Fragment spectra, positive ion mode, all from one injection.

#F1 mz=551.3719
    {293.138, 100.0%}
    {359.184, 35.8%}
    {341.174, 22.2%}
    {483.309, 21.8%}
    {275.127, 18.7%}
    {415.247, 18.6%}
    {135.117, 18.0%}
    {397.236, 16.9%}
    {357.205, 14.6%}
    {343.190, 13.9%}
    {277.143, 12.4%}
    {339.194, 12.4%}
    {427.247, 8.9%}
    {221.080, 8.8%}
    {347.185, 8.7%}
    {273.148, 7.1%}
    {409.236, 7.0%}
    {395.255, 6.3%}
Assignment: Ion formula probably C35H51O5+. Class: Prenol lipids. It comes off at 8.0 min.
Fragment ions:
  135.117 C10H15+
  221.080 C12H13O4+
  273.148 C17H21O3+
  275.127 C16H19O4+
  277.143 C16H21O4+
  293.138 C16H21O5+
  339.194 C22H27O3+
  341.174 C21H25O4+
  343.190 C21H27O4+
  347.185 C20H27O5+
  357.205 C22H29O4+
  359.184 C21H27O5+
  397.236 C25H33O4+
  409.236 C26H33O4+
  415.247 C25H35O5+
  427.247 C26H35O5+
  483.309 C30H43O5+

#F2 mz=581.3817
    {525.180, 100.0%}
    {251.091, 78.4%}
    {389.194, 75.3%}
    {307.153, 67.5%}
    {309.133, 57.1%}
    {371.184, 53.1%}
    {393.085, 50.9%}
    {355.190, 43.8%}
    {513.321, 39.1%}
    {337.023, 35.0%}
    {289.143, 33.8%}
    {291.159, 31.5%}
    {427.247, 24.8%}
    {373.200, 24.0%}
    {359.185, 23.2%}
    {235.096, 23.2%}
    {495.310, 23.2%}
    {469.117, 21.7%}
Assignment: Ion formula probably C36H53O6+. It comes off at 7.9 min.
Fragment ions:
  235.096 C13H15O4+
  251.091 C13H15O5+
  289.143 C17H21O4+
  291.159 C17H23O4+
  307.153 C17H23O5+
  309.133 C16H21O6+
  355.190 C22H27O4+
  359.185 C21H27O5+
  371.184 C22H27O5+
  373.200 C22H29O5+
  389.194 C22H29O6+
  427.247 C26H35O5+
  495.310 C31H43O5+
  513.321 C31H45O6+

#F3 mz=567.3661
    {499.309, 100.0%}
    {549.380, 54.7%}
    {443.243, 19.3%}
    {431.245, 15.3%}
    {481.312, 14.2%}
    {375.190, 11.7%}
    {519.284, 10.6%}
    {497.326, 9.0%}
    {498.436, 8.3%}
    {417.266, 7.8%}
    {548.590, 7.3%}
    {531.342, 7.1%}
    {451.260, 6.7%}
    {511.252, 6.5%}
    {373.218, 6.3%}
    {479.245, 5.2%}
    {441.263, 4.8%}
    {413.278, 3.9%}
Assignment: The ion is C35H51O6+. This scan alone may not settle the call. It comes off at 7.9 min.

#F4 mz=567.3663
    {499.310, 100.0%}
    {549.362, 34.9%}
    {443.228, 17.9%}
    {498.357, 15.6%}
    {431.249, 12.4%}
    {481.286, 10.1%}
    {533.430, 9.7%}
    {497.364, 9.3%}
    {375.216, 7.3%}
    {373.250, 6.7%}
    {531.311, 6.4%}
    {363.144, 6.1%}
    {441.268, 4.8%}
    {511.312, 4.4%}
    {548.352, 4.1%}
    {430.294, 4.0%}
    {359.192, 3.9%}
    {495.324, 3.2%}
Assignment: Ion formula probably C35H51O6+. This scan alone may not settle the call. It comes off at 8.0 min.

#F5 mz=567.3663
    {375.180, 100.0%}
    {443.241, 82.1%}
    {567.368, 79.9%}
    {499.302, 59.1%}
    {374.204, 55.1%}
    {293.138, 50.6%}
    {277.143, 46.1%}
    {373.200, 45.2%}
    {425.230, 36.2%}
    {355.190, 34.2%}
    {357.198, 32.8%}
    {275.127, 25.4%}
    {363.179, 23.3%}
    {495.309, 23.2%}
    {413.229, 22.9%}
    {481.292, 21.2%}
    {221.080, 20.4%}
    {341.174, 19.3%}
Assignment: Likely formula C35H50O6 ([M+H]+, ion C35H51O6+). It comes off at 8.0 min.
Fragment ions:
  221.080 C12H13O4+
  275.127 C16H19O4+
  277.143 C16H21O4+
  293.138 C16H21O5+
  341.174 C21H25O4+
  355.190 C22H27O4+
  363.179 C20H27O6+
  373.200 C22H29O5+
  375.180 C21H27O6+
  425.230 C26H33O5+
  443.241 C26H35O6+
  495.309 C31H43O5+
  567.368 C35H51O6+ precursor

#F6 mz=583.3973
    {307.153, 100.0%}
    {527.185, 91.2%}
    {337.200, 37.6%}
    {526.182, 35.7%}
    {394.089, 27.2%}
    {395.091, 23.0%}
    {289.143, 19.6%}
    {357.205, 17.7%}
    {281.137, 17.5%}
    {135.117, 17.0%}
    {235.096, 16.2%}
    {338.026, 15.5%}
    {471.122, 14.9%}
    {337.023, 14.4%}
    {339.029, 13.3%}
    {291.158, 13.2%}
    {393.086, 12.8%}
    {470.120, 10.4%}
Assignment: Likely formula C36H54O6 ([M+H]+, ion C36H55O6+). It comes off at 8.1 min.

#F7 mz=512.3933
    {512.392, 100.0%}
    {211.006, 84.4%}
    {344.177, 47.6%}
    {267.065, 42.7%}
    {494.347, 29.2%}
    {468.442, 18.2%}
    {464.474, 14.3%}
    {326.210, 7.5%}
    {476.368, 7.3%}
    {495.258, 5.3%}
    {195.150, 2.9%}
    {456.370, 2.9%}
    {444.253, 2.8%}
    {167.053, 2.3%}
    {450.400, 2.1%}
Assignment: Ion formula probably C29H54NO6+. This scan alone may not settle the call. Much of the strong signal is not assigned to this ion. It comes off at 8.1 min.

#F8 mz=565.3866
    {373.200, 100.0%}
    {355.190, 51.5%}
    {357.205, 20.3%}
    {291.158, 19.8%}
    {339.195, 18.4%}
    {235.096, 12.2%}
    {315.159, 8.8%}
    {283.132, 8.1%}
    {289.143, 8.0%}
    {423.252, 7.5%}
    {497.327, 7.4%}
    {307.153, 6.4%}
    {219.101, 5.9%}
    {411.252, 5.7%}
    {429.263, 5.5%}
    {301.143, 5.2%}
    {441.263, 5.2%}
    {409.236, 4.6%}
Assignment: Ion formula probably C36H53O5+. It comes off at 8.0 min.
Fragment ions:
  219.101 C13H15O3+
  235.096 C13H15O4+
  283.132 C18H19O3+
  289.143 C17H21O4+
  291.158 C17H23O4+
  301.143 C18H21O4+
  307.153 C17H23O5+
  315.159 C19H23O4+
  339.195 C22H27O3+
  355.190 C22H27O4+
  357.205 C22H29O4+
  373.200 C22H29O5+
  409.236 C26H33O4+
  411.252 C26H35O4+
  423.252 C27H35O4+
  429.263 C26H37O5+
  441.263 C27H37O5+
  497.327 C31H45O5+

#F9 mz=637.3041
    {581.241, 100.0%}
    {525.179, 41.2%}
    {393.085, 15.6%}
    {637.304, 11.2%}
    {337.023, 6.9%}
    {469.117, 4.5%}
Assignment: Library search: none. Tentative formulas, best first: C29H49O15+, score 0.86. If right, neutral C29H48O15, [M+H]+. Assuming C29H49O15+: assigned ions: 581.241 C25H41O15+, 525.179 C21H33O15+, 469.117 C17H25O15+, 393.085 C11H21O15+, 337.023 C7H13O15+. Losses from the precursor: C4H8 to 581.241. It comes off at 8.1 min.

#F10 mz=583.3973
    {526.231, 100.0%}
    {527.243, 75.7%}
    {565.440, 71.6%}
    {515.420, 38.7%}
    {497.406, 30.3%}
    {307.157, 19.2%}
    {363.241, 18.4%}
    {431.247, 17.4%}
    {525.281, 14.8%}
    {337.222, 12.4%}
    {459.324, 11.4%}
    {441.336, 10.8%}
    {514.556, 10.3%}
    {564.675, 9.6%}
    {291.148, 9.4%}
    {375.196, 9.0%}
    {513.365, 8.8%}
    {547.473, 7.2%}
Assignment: Ion formula probably C36H55O6+. This scan alone may not settle the call. Much of the strong signal is not assigned to this ion. It comes off at 8.1 min.

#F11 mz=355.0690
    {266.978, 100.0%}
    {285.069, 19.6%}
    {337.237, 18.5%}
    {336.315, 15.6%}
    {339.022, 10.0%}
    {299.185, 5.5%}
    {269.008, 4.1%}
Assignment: Reads as siloxane background ion. This scan alone may not settle the call. It comes off at 8.0 min.

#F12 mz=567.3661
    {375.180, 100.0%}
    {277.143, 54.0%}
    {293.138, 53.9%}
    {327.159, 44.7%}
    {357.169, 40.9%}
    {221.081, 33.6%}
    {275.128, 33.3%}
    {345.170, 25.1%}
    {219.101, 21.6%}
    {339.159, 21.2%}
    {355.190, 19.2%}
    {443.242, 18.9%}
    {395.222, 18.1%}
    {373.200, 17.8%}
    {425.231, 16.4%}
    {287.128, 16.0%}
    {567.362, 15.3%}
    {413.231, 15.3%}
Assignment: Likely formula C35H50O6 ([M+H]+, ion C35H51O6+). It comes off at 7.9 min.
Fragment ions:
  219.101 C13H15O3+
  221.081 C12H13O4+
  275.128 C16H19O4+
  277.143 C16H21O4+
  287.128 C17H19O4+
  293.138 C16H21O5+
  327.159 C20H23O4+
  339.159 C21H23O4+
  345.170 C20H25O5+
  355.190 C22H27O4+
  357.169 C21H25O5+
  373.200 C22H29O5+
  375.180 C21H27O6+
  395.222 C25H31O4+
  413.231 C25H33O5+
  425.231 C26H33O5+
  443.242 C26H35O6+
  567.362 C35H51O6+ precursor

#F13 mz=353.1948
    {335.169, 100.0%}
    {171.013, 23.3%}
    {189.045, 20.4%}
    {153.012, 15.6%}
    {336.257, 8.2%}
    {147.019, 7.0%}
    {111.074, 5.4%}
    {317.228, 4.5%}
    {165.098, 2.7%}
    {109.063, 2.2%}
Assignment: The ion is C19H29O6+. This scan alone may not settle the call. Much of the strong signal is not assigned to this ion. It comes off at 8.0 min.

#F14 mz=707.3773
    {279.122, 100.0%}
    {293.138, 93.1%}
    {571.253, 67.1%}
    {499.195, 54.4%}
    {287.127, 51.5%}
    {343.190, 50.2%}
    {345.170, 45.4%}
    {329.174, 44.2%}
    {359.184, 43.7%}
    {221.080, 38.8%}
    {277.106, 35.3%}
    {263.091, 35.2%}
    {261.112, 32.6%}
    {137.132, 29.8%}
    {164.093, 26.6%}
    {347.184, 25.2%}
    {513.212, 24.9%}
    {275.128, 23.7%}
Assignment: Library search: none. Tentative formulas, best first: C41H55O10+, score 0.79; C29H59N2O17+, score 0.14. If right, neutral C41H54O10, [M+H]+. Assuming C41H55O10+: assigned ions: 571.253 C31H39O10+, 513.212 C28H33O9+, 499.195 C27H31O9+, 359.184 C21H27O5+, 347.184 C20H27O5+, 345.170 C20H25O5+, 343.190 C21H27O4+, 329.174 C20H25O4+, 293.138 C16H21O5+, 287.127 C17H19O4+, 279.122 C15H19O5+, 277.106 C15H17O5+, 275.128 C16H19O4+, 263.091 C14H15O5+, 261.112 C15H17O4+, 221.080 C12H13O4+, 137.132 C10H17+. It comes off at 8.1 min.

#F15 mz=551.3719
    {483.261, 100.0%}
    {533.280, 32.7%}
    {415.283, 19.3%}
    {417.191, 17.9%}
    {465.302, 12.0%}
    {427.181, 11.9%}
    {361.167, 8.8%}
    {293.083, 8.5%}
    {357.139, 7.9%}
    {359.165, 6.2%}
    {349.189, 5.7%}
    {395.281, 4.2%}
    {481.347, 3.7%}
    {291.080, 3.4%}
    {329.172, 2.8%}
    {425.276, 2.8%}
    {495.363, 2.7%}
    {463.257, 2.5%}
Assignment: Ion formula probably C35H51O5+. This scan alone may not settle the call. Much of the strong signal is not assigned to this ion. It comes off at 8.0 min.

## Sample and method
Source given for the study: soil microbial community
Acquired on: LTQ Orbitrap Velos Pro
This injection: method: LC-MS/MS positive mode, reversed-phase lipidomics; time: 180 min after wet-up; treatment: rewetting with water to 19% gravimetric water; material: arid grassland soil
Project: Influence of drought and wet-up on the soil lipidome (PNNL Soils SFA)
